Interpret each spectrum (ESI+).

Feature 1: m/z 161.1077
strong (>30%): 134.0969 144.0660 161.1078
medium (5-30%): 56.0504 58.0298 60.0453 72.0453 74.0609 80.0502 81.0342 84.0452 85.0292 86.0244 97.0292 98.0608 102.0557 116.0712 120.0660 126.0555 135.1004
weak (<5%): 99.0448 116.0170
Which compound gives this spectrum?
Tentative composition C10H13N2+. Some main peaks are unassigned, so the spectrum may be mixed. Retention time: 193 s.

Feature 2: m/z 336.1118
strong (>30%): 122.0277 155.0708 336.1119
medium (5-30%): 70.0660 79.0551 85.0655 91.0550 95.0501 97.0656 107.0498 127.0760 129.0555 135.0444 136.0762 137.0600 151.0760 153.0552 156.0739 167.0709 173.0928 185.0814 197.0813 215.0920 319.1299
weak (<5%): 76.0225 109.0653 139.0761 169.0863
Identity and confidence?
C13H22NO7S+; most likely C13H21NO7S as [M+H]+. No structure assigned. Retention time: 193 s.
Assigned peaks: m/z 70.0660 C4H8N+; m/z 76.0225 C2H6NS+; m/z 79.0551 C6H7+; m/z 85.0655 C5H9O+; m/z 91.0550 C7H7+; m/z 95.0501 C6H7O+; m/z 97.0656 C6H9O+; m/z 107.0498 C7H7O+; m/z 109.0653 C7H9O+; m/z 122.0277 C3H8NO2S+; m/z 127.0760 C7H11O2+; m/z 129.0555 C6H9O3+; m/z 135.0444 C8H7O2+; m/z 136.0762 C8H10NO+; m/z 137.0600 C8H9O2+; m/z 139.0761 C8H11O2+; m/z 151.0760 C9H11O2+; m/z 153.0552 C8H9O3+; m/z 155.0708 C8H11O3+; m/z 167.0709 C9H11O3+; m/z 169.0863 C9H13O3+; m/z 185.0814 C9H13O4+; m/z 197.0813 C10H13O4+; m/z 215.0920 C10H15O5+; m/z 336.1119 precursor

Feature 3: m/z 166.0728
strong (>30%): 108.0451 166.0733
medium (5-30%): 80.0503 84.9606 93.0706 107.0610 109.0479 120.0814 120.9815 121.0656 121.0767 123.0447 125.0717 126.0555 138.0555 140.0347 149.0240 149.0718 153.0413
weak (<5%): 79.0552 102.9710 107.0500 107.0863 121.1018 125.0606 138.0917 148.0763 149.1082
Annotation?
C6H8N5O+; most likely C6H7N5O as [M+H]+. No structure assigned. Retention time: 193 s.

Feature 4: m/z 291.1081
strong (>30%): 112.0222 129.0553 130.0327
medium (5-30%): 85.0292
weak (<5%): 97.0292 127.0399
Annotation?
Tentative composition C12H19O8+. Some main peaks are unassigned, so the spectrum may be mixed. Retention time: 194 s.

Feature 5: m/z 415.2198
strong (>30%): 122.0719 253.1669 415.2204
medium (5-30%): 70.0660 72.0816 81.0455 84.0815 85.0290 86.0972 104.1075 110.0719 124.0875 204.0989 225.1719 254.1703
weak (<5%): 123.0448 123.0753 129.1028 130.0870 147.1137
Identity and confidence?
Neutral losses: C6H10O5 to 253.1669. Small ions: 130.0870 C6H12NO2+, 124.0875 C6H10N3+, 123.0448 C7H7O2+, 122.0719 C6H8N3+, 110.0719 C5H8N3+, 104.1075 C5H14NO+, 86.0972 C5H12N+, 85.0290 C4H5O2+, 84.0815 C5H10N+, 81.0455 C4H5N2+, 72.0816 C4H10N+. Often a marker: 86.0972 (leucine or isoleucine immonium); isomers are possible. Candidate ion formulas, none certain: C18H31N4O7+ (score 0.26, explains 85%). Retention time: 194 s.

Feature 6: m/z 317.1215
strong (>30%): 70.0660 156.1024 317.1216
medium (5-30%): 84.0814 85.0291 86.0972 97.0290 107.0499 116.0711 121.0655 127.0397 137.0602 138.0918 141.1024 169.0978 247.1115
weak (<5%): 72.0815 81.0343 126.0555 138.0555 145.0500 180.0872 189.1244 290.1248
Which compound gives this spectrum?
Small ions: 169.0978 C8H13N2O2+, 156.1024 C8H14NO2+, 138.0918 C8H12NO+, 127.0397 C6H7O3+, 121.0655 C8H9O+, 116.0711 C5H10NO2+, 107.0499 C7H7O+, 97.0290 C5H5O2+, 86.0972 C5H12N+, 85.0291 C4H5O2+, 84.0814 C5H10N+, 72.0815 C4H10N+. Often a marker: 86.0972 (leucine or isoleucine immonium), 84.0814 (lysine or pipecolate immonium); isomers are possible. Retention time: 194 s.

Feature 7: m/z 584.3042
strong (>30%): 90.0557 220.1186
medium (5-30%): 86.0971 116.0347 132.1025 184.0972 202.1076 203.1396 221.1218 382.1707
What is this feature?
Small ions: 132.1025 C6H14NO2+, 116.0347 C4H6NO3+, 90.0557 C3H8NO2+, 86.0971 C5H12N+. Retention time: 194 s.

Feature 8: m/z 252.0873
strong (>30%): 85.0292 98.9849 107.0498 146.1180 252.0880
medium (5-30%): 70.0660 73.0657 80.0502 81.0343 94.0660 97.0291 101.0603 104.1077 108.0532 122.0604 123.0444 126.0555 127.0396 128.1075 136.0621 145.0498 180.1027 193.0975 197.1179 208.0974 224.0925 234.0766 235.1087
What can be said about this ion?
Tentative composition C12H14NO5+. Retention time: 195 s.
Assigned peaks: m/z 70.0660 C4H8N+; m/z 73.0657 C4H9O+; m/z 80.0502 C5H6N+; m/z 81.0343 C5H5O+; m/z 85.0292 C4H5O2+; m/z 94.0660 C6H8N+; m/z 97.0291 C5H5O2+; m/z 101.0603 C5H9O2+; m/z 107.0498 C7H7O+; m/z 122.0604 C7H8NO+; m/z 123.0444 C7H7O2+; m/z 126.0555 C6H8NO2+; m/z 127.0396 C6H7O3+; m/z 145.0498 C6H9O4+; m/z 180.1027 C10H14NO2+; m/z 208.0974 C11H14NO3+; m/z 224.0925 C11H14NO4+; m/z 234.0766 C12H12NO4+; m/z 252.0880 precursor

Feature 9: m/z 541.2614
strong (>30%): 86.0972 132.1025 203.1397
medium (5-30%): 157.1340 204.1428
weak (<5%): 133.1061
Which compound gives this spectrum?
Candidate ion formulas, none certain: C22H41N2O13+ (score 0.67, explains 86%). Under C22H41N2O13+: fragment formulas: 203.1397 C9H19N2O3+, 157.1340 C8H17N2O+, 132.1025 C6H14NO2+, 86.0972 C5H12N+. Retention time: 195 s.

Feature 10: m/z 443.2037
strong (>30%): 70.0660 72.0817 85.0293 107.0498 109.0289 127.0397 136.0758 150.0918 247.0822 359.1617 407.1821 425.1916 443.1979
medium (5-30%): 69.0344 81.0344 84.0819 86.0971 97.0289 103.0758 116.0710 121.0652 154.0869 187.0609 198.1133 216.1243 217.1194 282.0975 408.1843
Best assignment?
Tentative composition C20H31N2O9+. Retention time: 195 s.
Assigned peaks: m/z 69.0344 C4H5O+; m/z 70.0660 C4H8N+; m/z 72.0817 C4H10N+; m/z 81.0344 C5H5O+; m/z 84.0819 C5H10N+; m/z 85.0293 C4H5O2+; m/z 86.0971 C5H12N+; m/z 97.0289 C5H5O2+; m/z 103.0758 C5H11O2+; m/z 107.0498 C7H7O+; m/z 109.0289 C6H5O2+; m/z 116.0710 C5H10NO2+; m/z 121.0652 C8H9O+; m/z 127.0397 C6H7O3+; m/z 136.0758 C8H10NO+; m/z 150.0918 C9H12NO+; m/z 154.0869 C8H12NO2+; m/z 187.0609 C8H11O5+; m/z 198.1133 C10H16NO3+; m/z 216.1243 C10H18NO4+; m/z 217.1194 C9H17N2O4+; m/z 247.0822 C10H15O7+; m/z 359.1617 C19H23N2O5+; m/z 407.1821 C20H27N2O7+

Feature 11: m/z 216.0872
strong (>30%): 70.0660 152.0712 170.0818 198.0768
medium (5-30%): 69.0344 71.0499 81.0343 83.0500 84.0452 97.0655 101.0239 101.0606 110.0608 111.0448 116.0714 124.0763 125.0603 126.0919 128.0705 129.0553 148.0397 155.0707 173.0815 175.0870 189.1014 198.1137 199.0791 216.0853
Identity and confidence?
Tentatively Succinyl-L-proline, O=C(O)CCC(=O)N1CCCC1C(=O)O (C9H13NO5, [M+H]+). Retention time: 196 s.
Structure candidates for C9H13NO5 [M+H]+, most likely first: Succinyl-L-proline, O=C(O)CCC(=O)N1CCCC1C(=O)O: 62%; something else: 38%
Assigned peaks: m/z 69.0344 C4H5O+; m/z 70.0660 C4H8N+; m/z 71.0499 C4H7O+; m/z 81.0343 C5H5O+; m/z 83.0500 C5H7O+; m/z 84.0452 C4H6NO+; m/z 97.0655 C6H9O+; m/z 101.0239 C4H5O3+; m/z 101.0606 C5H9O2+; m/z 110.0608 C6H8NO+; m/z 111.0448 C6H7O2+; m/z 116.0714 C5H10NO2+; m/z 124.0763 C7H10NO+; m/z 125.0603 C7H9O2+; m/z 126.0919 C7H12NO+; m/z 128.0705 C6H10NO2+; m/z 129.0553 C6H9O3+; m/z 148.0397 C8H6NO2+; m/z 152.0712 C8H10NO2+; m/z 155.0707 C8H11O3+; m/z 170.0818 C8H12NO3+; m/z 173.0815 C8H13O4+; m/z 198.0768 C9H12NO4+; m/z 216.0853 precursor

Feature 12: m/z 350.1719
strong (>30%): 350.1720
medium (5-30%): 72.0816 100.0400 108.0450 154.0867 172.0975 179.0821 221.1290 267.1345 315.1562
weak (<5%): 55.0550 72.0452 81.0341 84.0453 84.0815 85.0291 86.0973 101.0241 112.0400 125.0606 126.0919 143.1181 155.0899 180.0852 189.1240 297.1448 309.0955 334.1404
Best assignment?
C17H24N3O5+; most likely C17H23N3O5 as [M+H]+. No structure assigned. A better scan would help confirm this. Retention time: 196 s.
Assigned peaks: m/z 55.0550 C4H7+; m/z 72.0452 C3H6NO+; m/z 72.0816 C4H10N+; m/z 81.0341 C5H5O+; m/z 84.0453 C4H6NO+; m/z 84.0815 C5H10N+; m/z 85.0291 C4H5O2+; m/z 86.0973 C5H12N+; m/z 100.0400 C4H6NO2+; m/z 101.0241 C4H5O3+; m/z 108.0450 C6H6NO+; m/z 112.0400 C5H6NO2+; m/z 125.0606 C7H9O2+; m/z 126.0919 C7H12NO+; m/z 143.1181 C7H15N2O+; m/z 154.0867 C8H12NO2+; m/z 172.0975 C8H14NO3+; m/z 179.0821 C9H11N2O2+; m/z 189.1240 C8H17N2O3+; m/z 221.1290 C12H17N2O2+; m/z 267.1345 C13H19N2O4+; m/z 350.1720 precursor

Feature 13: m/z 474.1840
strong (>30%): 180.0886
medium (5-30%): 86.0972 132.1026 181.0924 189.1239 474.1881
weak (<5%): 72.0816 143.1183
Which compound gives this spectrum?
Small ions: 132.1026 C6H14NO2+, 86.0972 C5H12N+. Often a marker: 86.0972 (leucine or isoleucine immonium); isomers are possible. Retention time: 197 s.

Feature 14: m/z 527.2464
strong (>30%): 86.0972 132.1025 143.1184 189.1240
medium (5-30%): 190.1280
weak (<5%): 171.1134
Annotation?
Small ions: 143.1184 C7H15N2O+, 132.1025 C6H14NO2+, 86.0972 C5H12N+. Often a marker: 86.0972 (leucine or isoleucine immonium); isomers are possible. Retention time: 197 s.

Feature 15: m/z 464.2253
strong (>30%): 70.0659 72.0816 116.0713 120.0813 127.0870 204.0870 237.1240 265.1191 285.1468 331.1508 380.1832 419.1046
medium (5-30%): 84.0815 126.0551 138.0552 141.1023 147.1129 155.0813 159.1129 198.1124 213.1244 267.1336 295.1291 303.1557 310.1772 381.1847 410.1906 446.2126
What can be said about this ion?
C19H34N3O10+; most likely C19H33N3O10 as [M+H]+. No structure assigned. Retention time: 197 s.
Structure candidates for C19H33N3O10 [M+H]+, most likely first: CC(C)C(NC(=O)C(CO)NCC(=O)C(O)C(O)C(O)CO)C(=O)N1CCCC1C(=O)O (in silico): 10%; something else: 90%
Assigned peaks: m/z 70.0659 C4H8N+; m/z 72.0816 C4H10N+; m/z 84.0815 C5H10N+; m/z 116.0713 C5H10NO2+; m/z 120.0813 C8H10N+; m/z 126.0551 C6H8NO2+; m/z 127.0870 C6H11N2O+; m/z 138.0552 C7H8NO2+; m/z 141.1023 C7H13N2O+; m/z 147.1129 C6H15N2O2+; m/z 155.0813 C7H11N2O2+; m/z 159.1129 C7H15N2O2+; m/z 204.0870 C8H14NO5+; m/z 213.1244 C10H17N2O3+; m/z 237.1240 C12H17N2O3+; m/z 285.1468 C13H21N2O5+; m/z 303.1557 C13H23N2O6+; m/z 310.1772 C15H24N3O4+; m/z 331.1508 C14H23N2O7+; m/z 380.1832 C18H26N3O6+

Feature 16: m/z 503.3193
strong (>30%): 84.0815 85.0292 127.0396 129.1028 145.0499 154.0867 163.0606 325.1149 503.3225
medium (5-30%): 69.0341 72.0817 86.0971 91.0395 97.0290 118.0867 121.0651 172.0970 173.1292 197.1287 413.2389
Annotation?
Small ions: 173.1292 C8H17N2O2+, 154.0867 C8H12NO2+, 129.1028 C6H13N2O+, 127.0396 C6H7O3+, 121.0651 C8H9O+, 118.0867 C5H12NO2+, 97.0290 C5H5O2+, 91.0395 C3H7O3+, 86.0971 C5H12N+, 85.0292 C4H5O2+, 84.0815 C5H10N+, 69.0341 C4H5O+. Often a marker: 84.0815 (lysine or pipecolate immonium); isomers are possible. Retention time: 198 s.

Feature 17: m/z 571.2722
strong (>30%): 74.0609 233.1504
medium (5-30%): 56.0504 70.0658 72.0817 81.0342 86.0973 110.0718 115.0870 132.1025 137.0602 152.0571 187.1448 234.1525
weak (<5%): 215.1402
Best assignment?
Small ions: 132.1025 C6H14NO2+, 115.0870 C5H11N2O+, 110.0718 C5H8N3+, 86.0973 C5H12N+, 81.0342 C5H5O+, 74.0609 C3H8NO+, 70.0658 C4H8N+. Often a marker: 110.0718 (histidine immonium), 86.0973 (leucine or isoleucine immonium); isomers are possible. Retention time: 198 s.

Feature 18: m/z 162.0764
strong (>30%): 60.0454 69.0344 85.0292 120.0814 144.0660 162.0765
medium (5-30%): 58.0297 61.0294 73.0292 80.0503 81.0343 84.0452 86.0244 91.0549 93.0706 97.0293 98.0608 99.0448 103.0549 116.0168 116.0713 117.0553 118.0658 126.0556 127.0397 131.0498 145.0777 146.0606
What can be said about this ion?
Composition C6H12NO4+; not identified further. Retention time: 199 s.
Structure candidates, most likely first: 2-amino-3,4,5,6-tetrahydroxyhexanal, NC(C=O)C(O)C(O)C(O)CO as [M+H-H2O]+: 11%; Glucosamine, NC1C(O)OC(CO)C(O)C1O as [M+H-H2O]+: 5%; 3-amino-2,3-dideoxy-scyllo-inosose, NC1CC(=O)C(O)C(O)C1O as [M+H]+: 3%; something else: 81%
Assigned peaks: m/z 58.0297 C2H4NO+; m/z 60.0454 C2H6NO+; m/z 61.0294 C2H5O2+; m/z 69.0344 C4H5O+; m/z 73.0292 C3H5O2+; m/z 80.0503 C5H6N+; m/z 81.0343 C5H5O+; m/z 84.0452 C4H6NO+; m/z 85.0292 C4H5O2+; m/z 86.0244 C3H4NO2+; m/z 97.0293 C5H5O2+; m/z 98.0608 C5H8NO+; m/z 99.0448 C5H7O2+; m/z 116.0713 C5H10NO2+; m/z 117.0553 C5H9O3+; m/z 126.0556 C6H8NO2+; m/z 127.0397 C6H7O3+; m/z 144.0660 C6H10NO3+; m/z 162.0765 precursor

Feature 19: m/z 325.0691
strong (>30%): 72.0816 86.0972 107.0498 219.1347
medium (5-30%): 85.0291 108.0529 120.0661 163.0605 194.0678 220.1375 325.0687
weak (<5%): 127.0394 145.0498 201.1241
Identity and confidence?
Small ions: 120.0661 C4H10NO3+, 107.0498 C7H7O+, 86.0972 C5H12N+, 85.0291 C4H5O2+, 72.0816 C4H10N+. Often a marker: 86.0972 (leucine or isoleucine immonium); isomers are possible. Retention time: 199 s.

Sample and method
Species: Cyrtopodium glutiniferum
Acquired on: Q Exactive Plus
Study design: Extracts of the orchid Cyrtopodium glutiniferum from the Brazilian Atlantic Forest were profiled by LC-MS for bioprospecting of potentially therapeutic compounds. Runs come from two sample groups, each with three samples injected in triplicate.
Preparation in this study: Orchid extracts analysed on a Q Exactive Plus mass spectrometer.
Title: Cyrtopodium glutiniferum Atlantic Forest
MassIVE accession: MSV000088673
